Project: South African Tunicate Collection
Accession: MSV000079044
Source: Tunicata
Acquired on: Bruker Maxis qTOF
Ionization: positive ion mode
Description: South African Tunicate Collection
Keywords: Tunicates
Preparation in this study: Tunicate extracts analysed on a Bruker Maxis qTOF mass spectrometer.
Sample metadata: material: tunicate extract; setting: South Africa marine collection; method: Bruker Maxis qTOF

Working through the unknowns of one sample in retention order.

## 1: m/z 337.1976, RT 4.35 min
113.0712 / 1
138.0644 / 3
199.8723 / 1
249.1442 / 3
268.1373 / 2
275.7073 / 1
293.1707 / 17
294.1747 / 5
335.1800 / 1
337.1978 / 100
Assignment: [M+H]+ of C15H24N6O3, probably C1CN(c2nc(N3CCOCC3)nc(N3CCOCC3)n2)CCO1.
Peaks: m/z 337.1978 C15H25N6O3+ precursor | m/z 293.1707 C13H21N6O2+ (loss of C2H4O) | m/z 249.1442 C11H17N6O+ (loss of C4H8O2) | m/z 113.0712 C5H9N2O+
Ranked candidates for C15H24N6O3 [M+H]+: C1CN(c2nc(N3CCOCC3)nc(N3CCOCC3)n2)CCO1: 0.71 | 4-(3,5-dimorpholin-4-yl-1,2,4-triazin-6-yl)morpholine, C1CN(c2nnc(N3CCOCC3)c(N3CCOCC3)n2)CCO1: 0.04 | other: 0.25

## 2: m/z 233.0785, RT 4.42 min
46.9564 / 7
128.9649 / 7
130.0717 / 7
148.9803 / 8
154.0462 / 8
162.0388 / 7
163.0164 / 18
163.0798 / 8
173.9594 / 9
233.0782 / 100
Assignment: The ion is C11H14NaO4+. This ion alone may not settle the call.

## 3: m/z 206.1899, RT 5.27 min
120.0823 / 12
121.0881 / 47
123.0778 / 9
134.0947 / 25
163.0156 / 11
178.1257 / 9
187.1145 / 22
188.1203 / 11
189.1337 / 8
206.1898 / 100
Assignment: Ion formula probably C14H24N+.

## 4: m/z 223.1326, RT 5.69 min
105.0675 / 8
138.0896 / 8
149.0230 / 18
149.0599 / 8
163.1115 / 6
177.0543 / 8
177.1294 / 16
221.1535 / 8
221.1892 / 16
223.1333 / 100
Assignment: The ion is C13H19O3+.

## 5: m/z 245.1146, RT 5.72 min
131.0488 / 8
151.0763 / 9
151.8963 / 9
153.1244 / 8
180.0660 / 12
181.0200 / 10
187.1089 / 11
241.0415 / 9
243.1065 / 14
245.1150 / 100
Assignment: Ion formula probably C13H18NaO3+. A better scan would help confirm this.

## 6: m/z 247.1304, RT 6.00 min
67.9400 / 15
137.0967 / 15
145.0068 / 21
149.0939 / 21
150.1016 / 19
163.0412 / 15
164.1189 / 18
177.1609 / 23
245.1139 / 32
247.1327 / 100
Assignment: Ion formula probably C13H20NaO3+.

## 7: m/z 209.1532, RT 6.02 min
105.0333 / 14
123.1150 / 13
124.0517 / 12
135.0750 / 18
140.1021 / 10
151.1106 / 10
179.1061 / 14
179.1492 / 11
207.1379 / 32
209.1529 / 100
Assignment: The ion is C13H21O2+.

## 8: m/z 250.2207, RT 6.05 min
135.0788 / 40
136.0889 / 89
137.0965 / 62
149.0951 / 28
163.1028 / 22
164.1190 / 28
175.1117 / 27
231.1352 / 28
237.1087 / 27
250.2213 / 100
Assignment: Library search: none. No formula scored well.

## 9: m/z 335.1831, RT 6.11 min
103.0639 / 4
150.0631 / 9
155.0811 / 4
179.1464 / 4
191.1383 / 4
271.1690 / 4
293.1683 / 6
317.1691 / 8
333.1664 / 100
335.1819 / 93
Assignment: Ion formula probably C17H28NaO5+. This ion alone may not settle the call.

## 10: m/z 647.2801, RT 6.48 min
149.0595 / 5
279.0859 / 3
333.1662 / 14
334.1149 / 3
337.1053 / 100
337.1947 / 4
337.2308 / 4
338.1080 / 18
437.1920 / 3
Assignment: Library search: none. Formula candidates: C30H48O13P+, score 0.13.

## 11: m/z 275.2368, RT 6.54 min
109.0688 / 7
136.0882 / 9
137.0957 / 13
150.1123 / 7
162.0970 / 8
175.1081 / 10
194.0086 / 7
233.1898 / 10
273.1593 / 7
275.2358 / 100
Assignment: Ion formula probably C19H31O+.

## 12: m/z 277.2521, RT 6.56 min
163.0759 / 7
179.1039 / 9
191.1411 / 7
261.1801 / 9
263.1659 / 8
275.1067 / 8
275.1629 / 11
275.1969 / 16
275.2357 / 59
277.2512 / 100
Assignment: Ion formula probably C19H33O+. A better scan would help confirm this.

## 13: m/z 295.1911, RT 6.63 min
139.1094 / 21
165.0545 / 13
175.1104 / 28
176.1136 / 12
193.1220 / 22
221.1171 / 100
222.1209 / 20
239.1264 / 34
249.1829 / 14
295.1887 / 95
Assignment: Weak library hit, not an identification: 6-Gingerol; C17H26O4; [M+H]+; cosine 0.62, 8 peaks. Formula candidates: C17H27O4+, score 0.90. The first would be C17H26O4 as [M+H]+. Under C17H27O4+: assigned ions: 239.1264 C13H19O4+, 221.1171 C13H17O3+, 193.1220 C12H17O2+, 165.0545 C9H9O3+.

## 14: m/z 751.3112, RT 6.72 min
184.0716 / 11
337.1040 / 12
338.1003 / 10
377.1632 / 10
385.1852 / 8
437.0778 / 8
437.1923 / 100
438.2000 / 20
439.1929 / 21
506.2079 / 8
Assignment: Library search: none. No formula scored well.

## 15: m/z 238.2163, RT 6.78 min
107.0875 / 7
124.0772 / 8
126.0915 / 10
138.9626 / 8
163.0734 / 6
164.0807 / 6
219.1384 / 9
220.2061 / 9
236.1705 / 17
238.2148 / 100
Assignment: Ion formula probably C15H28NO+.

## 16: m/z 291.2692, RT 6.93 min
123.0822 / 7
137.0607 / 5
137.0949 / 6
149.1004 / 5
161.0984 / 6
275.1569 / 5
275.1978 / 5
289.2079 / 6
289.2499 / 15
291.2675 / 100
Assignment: Ion formula probably C20H35O+. A better scan would help confirm this.

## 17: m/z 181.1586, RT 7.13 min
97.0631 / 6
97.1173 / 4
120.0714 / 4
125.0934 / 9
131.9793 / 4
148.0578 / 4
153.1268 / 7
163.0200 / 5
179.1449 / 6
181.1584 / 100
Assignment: Ion C12H21O+, likely [M+H]+ of C12H20O; structure open.

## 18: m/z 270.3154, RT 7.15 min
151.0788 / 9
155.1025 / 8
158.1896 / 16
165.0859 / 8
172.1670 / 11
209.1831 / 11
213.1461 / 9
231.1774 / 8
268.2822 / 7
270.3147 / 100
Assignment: Ion formula probably C18H40N+.

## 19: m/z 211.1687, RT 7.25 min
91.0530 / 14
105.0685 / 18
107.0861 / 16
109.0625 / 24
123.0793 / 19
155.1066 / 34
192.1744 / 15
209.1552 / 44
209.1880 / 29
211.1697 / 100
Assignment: The ion is C13H23O2+.

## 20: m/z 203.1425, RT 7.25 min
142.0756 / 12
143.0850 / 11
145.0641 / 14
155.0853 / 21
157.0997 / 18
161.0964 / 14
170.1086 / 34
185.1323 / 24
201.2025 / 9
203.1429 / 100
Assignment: Ion formula probably C14H19O+. A better scan would help confirm this.

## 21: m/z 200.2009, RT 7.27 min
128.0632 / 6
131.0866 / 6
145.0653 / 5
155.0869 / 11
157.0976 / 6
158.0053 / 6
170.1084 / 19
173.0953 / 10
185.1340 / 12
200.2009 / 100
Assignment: Ion formula probably C12H26NO+.

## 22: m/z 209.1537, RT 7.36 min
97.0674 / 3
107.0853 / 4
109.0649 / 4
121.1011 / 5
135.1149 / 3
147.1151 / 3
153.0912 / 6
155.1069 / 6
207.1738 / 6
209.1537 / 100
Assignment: The ion is C13H21O2+.

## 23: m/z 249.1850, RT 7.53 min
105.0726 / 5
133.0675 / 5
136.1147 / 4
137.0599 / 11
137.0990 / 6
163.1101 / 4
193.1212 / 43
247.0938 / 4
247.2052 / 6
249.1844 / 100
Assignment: Ion C16H25O2+, likely [M+H]+ of C16H24O2; structure open.
Peaks: m/z 249.1844 C16H25O2+ precursor | m/z 193.1212 C12H17O2+ (loss of C4H8) | m/z 137.0599 C8H9O2+

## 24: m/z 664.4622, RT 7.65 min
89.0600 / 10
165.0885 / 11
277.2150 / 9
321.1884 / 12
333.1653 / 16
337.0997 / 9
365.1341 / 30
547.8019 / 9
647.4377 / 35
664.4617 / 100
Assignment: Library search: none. No formula scored well. Neutral losses: NH3 to 647.4377. Fragments with one fitting formula: 89.0600 C4H9O2+.

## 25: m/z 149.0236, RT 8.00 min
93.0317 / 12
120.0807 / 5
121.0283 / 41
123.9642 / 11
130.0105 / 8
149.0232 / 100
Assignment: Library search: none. Formula candidates: C8H5O3+, score 0.43. Neutral losses: CO to 121.0283.

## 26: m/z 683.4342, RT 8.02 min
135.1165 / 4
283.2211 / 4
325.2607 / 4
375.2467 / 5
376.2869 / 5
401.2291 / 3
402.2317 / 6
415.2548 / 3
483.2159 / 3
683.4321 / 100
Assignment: Ion formula probably C35H64NaO11+. This ion alone may not settle the call.

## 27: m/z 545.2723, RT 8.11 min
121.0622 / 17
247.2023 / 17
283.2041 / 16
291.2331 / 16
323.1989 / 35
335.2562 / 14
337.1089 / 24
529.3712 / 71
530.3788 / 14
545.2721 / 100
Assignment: Ion formula probably C28H42NaO9+.
Peaks: m/z 545.2721 C28H42NaO9+ precursor | m/z 291.2331 C19H31O2+ | m/z 247.2023 C15H28NaO+ | m/z 121.0622 C6H10NaO+

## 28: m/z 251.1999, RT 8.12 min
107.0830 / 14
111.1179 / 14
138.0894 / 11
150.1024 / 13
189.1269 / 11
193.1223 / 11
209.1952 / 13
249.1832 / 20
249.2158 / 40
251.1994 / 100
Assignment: Ion formula probably C16H27O2+.

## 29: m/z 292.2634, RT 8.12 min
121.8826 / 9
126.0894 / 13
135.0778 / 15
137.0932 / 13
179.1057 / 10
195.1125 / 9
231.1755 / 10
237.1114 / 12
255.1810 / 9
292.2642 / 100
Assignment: Ion formula probably C19H34NO+.

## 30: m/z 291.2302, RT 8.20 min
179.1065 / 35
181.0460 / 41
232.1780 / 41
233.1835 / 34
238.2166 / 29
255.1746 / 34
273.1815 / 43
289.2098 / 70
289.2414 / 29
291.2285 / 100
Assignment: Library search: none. No formula scored well.

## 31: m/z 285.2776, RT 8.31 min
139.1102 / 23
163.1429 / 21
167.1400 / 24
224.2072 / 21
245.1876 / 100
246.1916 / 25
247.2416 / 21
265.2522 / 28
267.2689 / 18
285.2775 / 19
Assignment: Ion formula probably C18H37O2+. Some main peaks are unassigned, so the spectrum may be mixed.

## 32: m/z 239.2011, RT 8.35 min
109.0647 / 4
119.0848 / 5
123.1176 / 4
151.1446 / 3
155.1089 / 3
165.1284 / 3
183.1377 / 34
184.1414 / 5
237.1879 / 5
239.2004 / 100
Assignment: The ion is C15H27O2+. A better scan would help confirm this.
Peaks: m/z 239.2004 C15H27O2+ precursor | m/z 183.1377 C11H19O2+ (loss of C4H8) | m/z 165.1284 C11H17O+ (loss of C4H10O) | m/z 123.1176 C9H15+ | m/z 119.0848 C9H11+ | m/z 109.0647 C7H9O+

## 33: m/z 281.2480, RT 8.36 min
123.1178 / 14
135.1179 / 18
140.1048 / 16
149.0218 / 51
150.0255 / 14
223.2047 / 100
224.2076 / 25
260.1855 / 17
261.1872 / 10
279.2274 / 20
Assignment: Ion C18H33O2+, likely [M+H]+ of C18H32O2; structure open.

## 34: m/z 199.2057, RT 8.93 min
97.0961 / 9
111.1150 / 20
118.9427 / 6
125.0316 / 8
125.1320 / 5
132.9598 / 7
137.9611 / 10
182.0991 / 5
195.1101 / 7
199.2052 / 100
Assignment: Ion formula probably C13H27O+.
